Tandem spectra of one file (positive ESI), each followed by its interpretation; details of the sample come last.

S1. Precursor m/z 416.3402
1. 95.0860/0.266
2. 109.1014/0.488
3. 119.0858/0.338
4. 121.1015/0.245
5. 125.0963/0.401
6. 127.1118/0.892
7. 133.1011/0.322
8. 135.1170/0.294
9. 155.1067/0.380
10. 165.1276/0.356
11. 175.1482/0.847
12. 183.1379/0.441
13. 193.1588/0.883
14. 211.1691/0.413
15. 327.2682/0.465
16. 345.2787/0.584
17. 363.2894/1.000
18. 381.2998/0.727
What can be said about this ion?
Fragments with one fitting formula: 165.1276 C11H17O+, 155.1067 C9H15O2+, 135.1170 C10H15+, 133.1011 C10H13+, 127.1118 C8H15O+, 125.0963 C8H13O+, 121.1015 C9H13+, 119.0858 C9H11+, 109.1014 C8H13+, 95.0860 C7H11+. Retention time: 6.1 min.

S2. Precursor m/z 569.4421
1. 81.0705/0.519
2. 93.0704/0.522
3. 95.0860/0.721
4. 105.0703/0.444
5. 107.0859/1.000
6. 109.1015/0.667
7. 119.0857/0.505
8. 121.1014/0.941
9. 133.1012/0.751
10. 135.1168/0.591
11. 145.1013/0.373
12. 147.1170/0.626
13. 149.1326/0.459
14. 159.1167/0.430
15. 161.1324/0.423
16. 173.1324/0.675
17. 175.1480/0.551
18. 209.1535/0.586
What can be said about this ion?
Formula candidates: C33H61O7+ (100% of fragment height). If right, neutral C33H60O7, [M+H]+. If C33H61O7+: main product ions: 209.1535 C13H21O2+, 175.1480 C13H19+, 173.1324 C13H17+, 161.1324 C12H17+, 159.1167 C12H15+, 149.1326 C11H17+, 147.1170 C11H15+, 145.1013 C11H13+, 135.1168 C10H15+, 133.1012 C10H13+, 121.1014 C9H13+, 119.0857 C9H11+, 109.1015 C8H13+, 107.0859 C8H11+, 105.0703 C8H9+, 95.0860 C7H11+, 93.0704 C7H9+, 81.0705 C6H9+. Retention time: 6.0 min.

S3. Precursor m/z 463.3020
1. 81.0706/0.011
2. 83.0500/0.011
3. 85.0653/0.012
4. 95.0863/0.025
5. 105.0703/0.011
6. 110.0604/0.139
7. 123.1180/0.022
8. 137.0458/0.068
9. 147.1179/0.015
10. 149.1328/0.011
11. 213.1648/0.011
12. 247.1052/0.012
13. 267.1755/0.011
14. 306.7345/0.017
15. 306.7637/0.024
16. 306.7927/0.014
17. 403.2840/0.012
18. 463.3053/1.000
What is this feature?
Fragments with one fitting formula: 149.1328 C11H17+, 137.0458 C5H5N4O+, 110.0604 C6H8NO+, 105.0703 C8H9+, 85.0653 C5H9O+. Retention time: 5.9 min.

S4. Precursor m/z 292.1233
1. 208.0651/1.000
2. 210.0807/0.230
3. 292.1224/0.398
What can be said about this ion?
No annotation. Retention time: 5.9 min.

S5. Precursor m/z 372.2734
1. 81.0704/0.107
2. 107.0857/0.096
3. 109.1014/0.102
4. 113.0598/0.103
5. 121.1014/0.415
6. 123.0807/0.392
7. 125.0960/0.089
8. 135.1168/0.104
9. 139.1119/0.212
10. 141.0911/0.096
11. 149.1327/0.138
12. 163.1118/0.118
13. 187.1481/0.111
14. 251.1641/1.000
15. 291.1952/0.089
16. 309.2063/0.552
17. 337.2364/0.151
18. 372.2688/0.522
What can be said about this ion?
Formula candidates: C20H38NO5+ (88% of fragment height). Losses from the precursor: H2O + NH3 to 337.2364. Fragments with one fitting formula: 163.1118 C11H15O+, 149.1327 C11H17+, 141.0911 C8H13O2+, 139.1119 C9H15O+, 135.1168 C10H15+, 125.0960 C8H13O+, 123.0807 C8H11O+, 121.1014 C9H13+, 113.0598 C6H9O2+, 109.1014 C8H13+, 107.0857 C8H11+, 81.0704 C6H9+. Retention time: 6.1 min.

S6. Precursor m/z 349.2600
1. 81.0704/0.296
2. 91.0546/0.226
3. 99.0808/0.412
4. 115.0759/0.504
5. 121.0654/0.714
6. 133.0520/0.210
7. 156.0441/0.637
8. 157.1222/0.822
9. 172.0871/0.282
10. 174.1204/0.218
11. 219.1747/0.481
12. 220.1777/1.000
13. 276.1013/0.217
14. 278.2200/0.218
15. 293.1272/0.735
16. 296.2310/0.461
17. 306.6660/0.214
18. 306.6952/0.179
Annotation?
Fragments with one fitting formula: 157.1222 C9H17O2+, 121.0654 C8H9O+, 115.0759 C6H11O2+, 99.0808 C6H11O+, 91.0546 C7H7+, 81.0704 C6H9+. Possible markers: 91.0546 (benzyl or tropylium). Retention time: 5.8 min.

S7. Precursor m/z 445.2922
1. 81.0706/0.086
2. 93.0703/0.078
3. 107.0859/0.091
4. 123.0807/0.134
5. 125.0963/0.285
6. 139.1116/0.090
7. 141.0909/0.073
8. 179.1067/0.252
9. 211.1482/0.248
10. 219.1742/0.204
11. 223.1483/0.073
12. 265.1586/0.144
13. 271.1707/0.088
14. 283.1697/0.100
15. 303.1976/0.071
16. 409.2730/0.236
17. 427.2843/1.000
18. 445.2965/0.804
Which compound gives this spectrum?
Fragments with one fitting formula: 141.0909 C8H13O2+, 139.1116 C9H15O+, 125.0963 C8H13O+, 123.0807 C8H11O+, 107.0859 C8H11+, 93.0703 C7H9+, 81.0706 C6H9+. Retention time: 5.9 min.

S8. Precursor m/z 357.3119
1. 90.9771/0.060
2. 95.0859/0.030 C7H11+
3. 109.1012/0.035 C8H13+
4. 112.0760/0.583 C6H10NO+
5. 121.1013/0.028 C9H13+
6. 130.0863/0.305 C6H12NO2+
7. 147.1127/0.044 C6H15N2O2+
8. 151.1119/0.045 C10H15O+
9. 169.1221/0.039 C10H17O2+ (C10H24N2O lost)
10. 183.1379/0.029 C11H19O2+ (C9H22N2O lost)
11. 220.9348/0.052
12. 280.2634/0.101 C18H34NO+ (C2H7NO2 lost)
13. 287.8850/0.025
14. 294.2787/0.036 C19H36NO+ (CH5NO2 lost)
15. 306.7496/0.031
16. 339.2535/0.031
17. 340.2837/0.172 C20H38NO3+ (NH3 lost)
18. 357.3111/1.000 C20H41N2O3+ (precursor)
Annotation?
Likely formula C20H40N2O3 ([M+H]+, ion C20H41N2O3+). (p = 0.83). Retention time: 5.8 min.
Structure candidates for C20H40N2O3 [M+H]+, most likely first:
  N6-myristoyl lysine, CCCCCCCCCCCCCC(=O)NCCCCC(N)C(=O)O 31%
  not listed 69%

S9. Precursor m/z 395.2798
1. 85.0654/0.413 C5H9O+
2. 107.0860/0.524 C8H11+
3. 121.1017/0.334 C9H13+
4. 123.0807/0.361 C8H11O+
5. 125.0961/0.494 C8H13O+
6. 127.1119/0.949 C8H15O+
7. 155.1065/0.827 C9H15O2+
8. 165.1275/0.442 C11H17O+
9. 173.1325/0.426 C13H17+
10. 189.1274/0.407 C13H17O+
11. 191.1433/0.534 C13H19O+
12. 193.1584/0.304 C13H21O+
13. 209.1535/1.000 C13H21O2+ (C10H18O3 lost)
14. 221.1532/0.331 C14H21O2+ (C9H18O3 lost)
15. 277.2161/0.717 C18H29O2+ (C5H10O3 lost)
16. 295.2267/0.974 C18H31O3+ (C5H8O2 lost)
17. 359.2568/0.440 C23H35O3+ (2 H2O lost)
18. 377.2686/0.375 C23H37O4+ (H2O lost)
Which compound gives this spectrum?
The ion is C23H39O5+. A better scan would help confirm this. (p = 0.94). Retention time: 5.9 min.

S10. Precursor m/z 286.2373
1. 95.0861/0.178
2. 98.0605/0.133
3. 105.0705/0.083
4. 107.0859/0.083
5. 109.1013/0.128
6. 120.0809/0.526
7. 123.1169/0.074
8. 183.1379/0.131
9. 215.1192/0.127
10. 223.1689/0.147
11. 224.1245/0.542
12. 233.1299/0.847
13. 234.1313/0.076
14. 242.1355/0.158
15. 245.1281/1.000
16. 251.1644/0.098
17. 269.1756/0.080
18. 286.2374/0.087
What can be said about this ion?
The ion is C16H32NO3+. A better scan would help confirm this. Much of the strong signal is not assigned to this ion. Retention time: 6.0 min.

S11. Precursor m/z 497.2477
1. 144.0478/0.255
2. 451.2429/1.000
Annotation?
Formula candidates: C28H37N2O4S+ (76% of fragment height). Losses from the precursor: CH2O2 to 451.2429. Retention time: 5.7 min.

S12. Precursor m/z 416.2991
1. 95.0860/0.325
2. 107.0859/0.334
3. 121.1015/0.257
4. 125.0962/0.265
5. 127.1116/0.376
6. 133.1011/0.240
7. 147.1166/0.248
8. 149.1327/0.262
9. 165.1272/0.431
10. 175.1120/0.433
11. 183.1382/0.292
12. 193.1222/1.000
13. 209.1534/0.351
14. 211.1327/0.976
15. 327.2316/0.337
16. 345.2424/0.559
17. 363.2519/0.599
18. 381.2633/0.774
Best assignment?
Formula candidates: C22H42NO6+ (100% of fragment height). Losses from the precursor: H2O + NH3 to 381.2633. Fragments with one fitting formula: 165.1272 C11H17O+, 149.1327 C11H17+, 147.1166 C11H15+, 133.1011 C10H13+, 127.1116 C8H15O+, 125.0962 C8H13O+, 121.1015 C9H13+, 107.0859 C8H11+, 95.0860 C7H11+. Retention time: 5.8 min.

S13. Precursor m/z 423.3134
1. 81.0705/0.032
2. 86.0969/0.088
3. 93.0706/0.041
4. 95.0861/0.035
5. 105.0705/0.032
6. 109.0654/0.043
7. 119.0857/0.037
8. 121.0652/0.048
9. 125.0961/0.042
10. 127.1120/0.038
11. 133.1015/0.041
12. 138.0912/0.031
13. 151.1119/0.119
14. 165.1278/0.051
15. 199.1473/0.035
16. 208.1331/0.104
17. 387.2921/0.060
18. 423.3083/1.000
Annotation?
Losses from the precursor: 2 H2O to 387.2921. Fragments with one fitting formula: 165.1278 C11H17O+, 151.1119 C10H15O+, 138.0912 C8H12NO+, 133.1015 C10H13+, 127.1120 C8H15O+, 125.0961 C8H13O+, 121.0652 C8H9O+, 119.0857 C9H11+, 109.0654 C7H9O+, 105.0705 C8H9+, 95.0861 C7H11+, 86.0969 C5H12N+, 81.0705 C6H9+. Possible markers: 86.0969 (leucine or isoleucine immonium). Retention time: 5.9 min.

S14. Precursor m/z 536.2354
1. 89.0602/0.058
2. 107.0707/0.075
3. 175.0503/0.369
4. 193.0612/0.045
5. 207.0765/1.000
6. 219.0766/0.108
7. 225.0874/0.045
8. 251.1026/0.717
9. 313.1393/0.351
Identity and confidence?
Fragments with one fitting formula: 107.0707 C4H11O3+, 89.0602 C4H9O2+. Retention time: 5.8 min.

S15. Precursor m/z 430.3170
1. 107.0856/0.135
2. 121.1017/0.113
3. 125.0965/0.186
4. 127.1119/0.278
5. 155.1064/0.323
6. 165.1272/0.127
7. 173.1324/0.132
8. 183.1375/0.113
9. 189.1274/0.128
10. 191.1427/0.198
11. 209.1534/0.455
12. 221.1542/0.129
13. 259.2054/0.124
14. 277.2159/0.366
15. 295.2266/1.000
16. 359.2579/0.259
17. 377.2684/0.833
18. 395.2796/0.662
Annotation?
Formula candidates: C23H44NO6+ (90% of fragment height). If C23H44NO6+: peaks explained: 395.2796 C23H39O5+, 377.2684 C23H37O4+, 359.2579 C23H35O3+, 295.2266 C18H31O3+, 221.1542 C14H21O2+, 209.1534 C13H21O2+, 191.1427 C13H19O+, 189.1274 C13H17O+, 183.1375 C11H19O2+, 173.1324 C13H17+, 165.1272 C11H17O+, 155.1064 C9H15O2+, 127.1119 C8H15O+, 125.0965 C8H13O+, 121.1017 C9H13+, 107.0856 C8H11+. Losses from the precursor: H2O + NH3 to 395.2796. Retention time: 5.9 min.

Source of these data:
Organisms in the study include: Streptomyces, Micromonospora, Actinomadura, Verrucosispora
MS platform: Q Exactive
Medium: medium A1
Extract: ethyl acetate
Material: bacterial culture crude extract
Time: 7 days
Method: Q Exactive, C18, positive mode
Strain: PTE-039
Project: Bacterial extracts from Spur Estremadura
